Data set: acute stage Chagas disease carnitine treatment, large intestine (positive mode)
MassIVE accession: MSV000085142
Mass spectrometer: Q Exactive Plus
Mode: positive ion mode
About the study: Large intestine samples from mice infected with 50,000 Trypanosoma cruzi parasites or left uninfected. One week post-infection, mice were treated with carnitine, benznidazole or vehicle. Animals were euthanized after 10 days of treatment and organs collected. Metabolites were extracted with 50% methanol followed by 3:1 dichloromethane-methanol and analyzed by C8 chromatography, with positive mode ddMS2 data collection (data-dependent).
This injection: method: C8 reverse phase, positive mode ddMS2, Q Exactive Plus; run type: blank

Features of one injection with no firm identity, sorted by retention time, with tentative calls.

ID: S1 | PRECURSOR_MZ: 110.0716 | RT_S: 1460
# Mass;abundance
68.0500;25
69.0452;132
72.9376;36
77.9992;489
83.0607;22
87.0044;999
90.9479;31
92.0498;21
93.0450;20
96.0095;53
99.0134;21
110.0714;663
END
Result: C5H8N3+; most likely C5H7N3 as [M+H]+. No structure assigned. Much of the strong signal is not assigned to this ion.

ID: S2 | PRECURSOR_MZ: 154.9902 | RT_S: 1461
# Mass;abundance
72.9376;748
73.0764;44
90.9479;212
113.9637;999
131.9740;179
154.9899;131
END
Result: Likely inorganic or metal-containing ion. Estimated probability 0.80.

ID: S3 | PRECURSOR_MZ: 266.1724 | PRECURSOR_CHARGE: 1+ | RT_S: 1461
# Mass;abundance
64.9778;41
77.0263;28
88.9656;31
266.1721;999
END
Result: Ion formula C13H25NNaO3+; adduct and structure open. This ion alone may not settle the call.
